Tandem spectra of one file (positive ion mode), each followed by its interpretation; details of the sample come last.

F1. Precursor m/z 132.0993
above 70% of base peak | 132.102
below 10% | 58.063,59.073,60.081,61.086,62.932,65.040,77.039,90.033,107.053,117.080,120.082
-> Small ions: 60.081 C3H10N+. Retention 1.1 min.

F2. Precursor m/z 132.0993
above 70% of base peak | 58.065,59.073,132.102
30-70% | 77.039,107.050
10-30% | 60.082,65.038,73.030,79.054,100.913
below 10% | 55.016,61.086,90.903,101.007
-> Small ions: 58.065 C3H8N+. Retention 0.6 min.

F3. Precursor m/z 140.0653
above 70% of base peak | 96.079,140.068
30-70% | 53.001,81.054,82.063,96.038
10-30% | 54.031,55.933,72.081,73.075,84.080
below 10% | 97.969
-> Ion formula probably C5H11NNaO2+. Confidence 0.81. Retention 1.0 min.
Chance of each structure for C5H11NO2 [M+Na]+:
  Isovaline, CCC(C)(N)C(=O)O (0.13)
  none of these (0.87)
Peak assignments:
  54.031 CH5NNa+ (loss of C4H6O2)
  72.081 C4H10N+ (loss of CHNaO2)
  82.063 C3H9NNa+ (loss of C2H2O2)
  96.079 C4H11NNa+ (loss of CO2)
  140.068 C5H11NNaO2+ (precursor)

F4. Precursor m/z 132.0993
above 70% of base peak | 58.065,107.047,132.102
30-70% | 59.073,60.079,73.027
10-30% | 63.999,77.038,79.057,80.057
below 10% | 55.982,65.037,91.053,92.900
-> Mass differences fit C3H9N to 73.027. Small ions: 73.027 C3H5O2+, 58.065 C3H8N+. Retention 0.8 min.

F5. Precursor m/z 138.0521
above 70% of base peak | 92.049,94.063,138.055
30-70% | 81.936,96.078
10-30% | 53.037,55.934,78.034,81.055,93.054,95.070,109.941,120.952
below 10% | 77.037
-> Mass differences fit CO2 to 94.063. Retention 0.2 min.

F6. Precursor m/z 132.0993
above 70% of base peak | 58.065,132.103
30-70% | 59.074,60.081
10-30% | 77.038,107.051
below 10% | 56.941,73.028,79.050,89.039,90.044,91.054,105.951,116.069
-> Small ions: 116.069 C5H10NO2+, 60.081 C3H10N+, 58.065 C3H8N+. Retention 0.9 min.

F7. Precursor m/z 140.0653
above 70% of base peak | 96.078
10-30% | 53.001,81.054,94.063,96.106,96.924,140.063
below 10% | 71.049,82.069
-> Ion formula probably C5H11NNaO2+. Confidence 0.81. Retention 0.9 min.
Chance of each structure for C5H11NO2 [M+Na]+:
  Isovaline, CCC(C)(N)C(=O)O (0.13)
  none of these (0.87)
Peak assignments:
  71.049 C4H7O+ (loss of CH4NNaO)
  94.063 C4H9NNa+ (loss of CH2O2)
  96.078 C4H11NNa+ (loss of CO2)

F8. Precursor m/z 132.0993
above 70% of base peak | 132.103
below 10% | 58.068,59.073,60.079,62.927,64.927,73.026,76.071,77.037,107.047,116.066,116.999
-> Mass differences fit C3H9N to 73.026. Small ions: 60.079 C3H10N+. Retention 0.5 min.

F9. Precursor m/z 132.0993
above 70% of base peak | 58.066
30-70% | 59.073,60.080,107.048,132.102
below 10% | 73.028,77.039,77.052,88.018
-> Small ions: 60.080 C3H10N+, 58.066 C3H8N+. Retention 0.9 min.

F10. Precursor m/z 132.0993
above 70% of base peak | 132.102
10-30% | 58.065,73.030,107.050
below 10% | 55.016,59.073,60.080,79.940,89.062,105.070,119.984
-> Likely formula C6H13NO2 ([M+H]+, ion C6H14NO2+). Confidence 0.86. Retention 1.2 min.
Peak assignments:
  58.065 C3H8N+ (loss of C3H6O2)
  60.080 C3H10N+ (loss of C3H4O2)
  73.030 C3H5O2+ (loss of C3H9N)
  132.102 C6H14NO2+ (precursor)

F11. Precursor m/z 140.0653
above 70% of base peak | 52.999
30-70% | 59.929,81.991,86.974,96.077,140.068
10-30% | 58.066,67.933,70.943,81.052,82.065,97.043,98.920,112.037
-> Mass differences fit CO2 to 96.077. Retention 0.4 min.

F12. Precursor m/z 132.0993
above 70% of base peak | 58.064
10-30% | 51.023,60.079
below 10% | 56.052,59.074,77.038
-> Likely formula C6H13NO2 ([M+H]+, ion C6H14NO2+). Confidence 0.87. Retention 1.2 min.
Chance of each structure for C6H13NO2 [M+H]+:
  Alanine betaine, CC(C(=O)[O-])[N+](C)(C)C (0.10)
  none of these (0.90)
Peak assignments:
  51.023 C4H3+ (loss of C2H11NO2)
  58.064 C3H8N+ (loss of C3H6O2)
  60.079 C3H10N+ (loss of C3H4O2)

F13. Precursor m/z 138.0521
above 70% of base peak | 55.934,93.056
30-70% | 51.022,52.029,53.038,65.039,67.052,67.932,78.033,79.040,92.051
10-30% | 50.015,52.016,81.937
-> Ion formula probably C5H9NNaO2+. This scan alone may not settle the call. Confidence 0.69. Retention 0.2 min.
Peak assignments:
  51.022 C4H3+ (loss of CH6NNaO2)
  52.016 CH3NNa+ (loss of C4H6O2)
  53.038 C4H5+ (loss of CH4NNaO2)
  65.039 C5H5+ (loss of H4NNaO2)
  78.033 C5H4N+ (loss of H5NaO2)

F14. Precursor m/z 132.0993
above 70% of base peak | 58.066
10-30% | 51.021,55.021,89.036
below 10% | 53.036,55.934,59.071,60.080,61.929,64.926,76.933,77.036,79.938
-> Small ions: 60.080 C3H10N+, 58.066 C3H8N+. Retention 0.3 min.

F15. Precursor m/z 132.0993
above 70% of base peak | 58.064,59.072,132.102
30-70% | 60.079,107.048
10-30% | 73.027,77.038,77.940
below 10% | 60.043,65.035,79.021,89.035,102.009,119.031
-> Small ions: 73.027 C3H5O2+, 58.064 C3H8N+. Retention 0.2 min.

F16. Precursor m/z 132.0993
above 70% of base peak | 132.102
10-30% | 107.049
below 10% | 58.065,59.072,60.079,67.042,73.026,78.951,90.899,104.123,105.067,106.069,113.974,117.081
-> Mass differences fit C3H9N to 73.026. Small ions: 60.079 C3H10N+, 58.065 C3H8N+. Retention 0.6 min.

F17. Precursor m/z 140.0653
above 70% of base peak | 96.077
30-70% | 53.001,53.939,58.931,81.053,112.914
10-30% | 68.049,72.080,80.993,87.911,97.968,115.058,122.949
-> Mass differences fit C3H9N to 80.993. Retention 0.7 min.

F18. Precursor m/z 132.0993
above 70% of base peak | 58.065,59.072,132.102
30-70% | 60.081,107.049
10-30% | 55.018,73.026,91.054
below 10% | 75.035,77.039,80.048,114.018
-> Mass differences fit C3H9N to 73.026. Small ions: 60.081 C3H10N+, 58.065 C3H8N+. Retention 0.2 min.

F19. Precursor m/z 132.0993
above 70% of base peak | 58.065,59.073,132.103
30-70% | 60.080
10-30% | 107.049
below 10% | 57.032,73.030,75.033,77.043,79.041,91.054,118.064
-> Small ions: 60.080 C3H10N+, 58.065 C3H8N+, 57.032 C3H5O+. Retention 0.2 min.

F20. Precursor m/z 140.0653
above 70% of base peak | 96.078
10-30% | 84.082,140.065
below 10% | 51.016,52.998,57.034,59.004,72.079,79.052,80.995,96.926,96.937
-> Ion formula probably C5H11NNaO2+. Confidence 0.81. Retention 1.0 min.
Chance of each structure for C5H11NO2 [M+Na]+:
  VALINE, CC(C)C(N)C(=O)O (0.13)
  Isovaline, CCC(C)(N)C(=O)O (0.03)
  none of these (0.84)
Peak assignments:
  52.998 CH2NaO+ (loss of C4H9NO)
  57.034 C3H5O+ (loss of C2H6NNaO)
  72.079 C4H10N+ (loss of CHNaO2)
  80.995 C2H2NaO2+ (loss of C3H9N)
  96.078 C4H11NNa+ (loss of CO2)

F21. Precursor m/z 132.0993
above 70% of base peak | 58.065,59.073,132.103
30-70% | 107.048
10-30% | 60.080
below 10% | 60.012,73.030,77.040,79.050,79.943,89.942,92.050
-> Small ions: 60.080 C3H10N+, 58.065 C3H8N+. Retention 0.3 min.

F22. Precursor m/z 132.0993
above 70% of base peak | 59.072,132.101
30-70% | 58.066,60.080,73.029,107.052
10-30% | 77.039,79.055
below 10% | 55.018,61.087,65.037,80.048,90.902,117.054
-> Small ions: 60.080 C3H10N+, 58.066 C3H8N+. Retention 1.1 min.

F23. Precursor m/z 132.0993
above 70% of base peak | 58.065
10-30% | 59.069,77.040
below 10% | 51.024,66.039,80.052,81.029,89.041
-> Small ions: 58.065 C3H8N+. Retention 1.1 min.

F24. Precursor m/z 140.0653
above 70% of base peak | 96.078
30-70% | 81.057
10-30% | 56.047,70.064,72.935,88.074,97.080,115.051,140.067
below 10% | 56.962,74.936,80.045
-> Ion formula probably C5H11NNaO2+. Confidence 0.69. Retention 0.7 min.
Peak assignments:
  70.064 C4H8N+ (loss of CH3NaO2)
  80.045 C3H7NNa+ (loss of C2H4O2)
  88.074 C4H10NO+ (loss of CHNaO)
  96.078 C4H11NNa+ (loss of CO2)
  140.067 C5H11NNaO2+ (precursor)

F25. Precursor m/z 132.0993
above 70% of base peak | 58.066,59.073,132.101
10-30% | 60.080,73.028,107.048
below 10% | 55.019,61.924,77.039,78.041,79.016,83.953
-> Small ions: 60.080 C3H10N+. Retention 0.3 min.

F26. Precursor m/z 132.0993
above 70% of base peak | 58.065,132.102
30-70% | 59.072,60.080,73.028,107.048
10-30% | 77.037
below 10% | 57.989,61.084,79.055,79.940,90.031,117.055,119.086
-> Small ions: 60.080 C3H10N+, 58.065 C3H8N+. Retention 0.5 min.

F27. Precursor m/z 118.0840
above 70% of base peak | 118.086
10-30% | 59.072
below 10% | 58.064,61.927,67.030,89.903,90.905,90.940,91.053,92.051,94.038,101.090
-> Small ions: 58.064 C3H8N+. Retention 0.7 min.

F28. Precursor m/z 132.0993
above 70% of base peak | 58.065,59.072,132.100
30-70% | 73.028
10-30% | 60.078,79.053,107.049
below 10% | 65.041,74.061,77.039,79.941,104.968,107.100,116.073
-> Small ions: 73.028 C3H5O2+, 58.065 C3H8N+. Retention 1.0 min.

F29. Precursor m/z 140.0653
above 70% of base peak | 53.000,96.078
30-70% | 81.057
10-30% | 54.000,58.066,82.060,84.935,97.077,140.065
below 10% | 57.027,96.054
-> Not annotated. Retention 0.9 min.

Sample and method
Organism or sample type: Antarctic bacteria
MS platform: Agilent QTOF
Study design: Antarctic bacterial strains were grown in several culture media and exposed to elicitors (sodium nitroprusside, lipopolysaccharide, coculture) to activate silent secondary metabolite production. Ethyl acetate extracts were profiled by LC-QTOF-MS/MS and molecular networking, with uninoculated media as controls.
Dataset: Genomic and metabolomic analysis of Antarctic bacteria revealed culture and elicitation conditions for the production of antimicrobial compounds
Keywords: Metabolome, Antarctic, Bacteria
Repository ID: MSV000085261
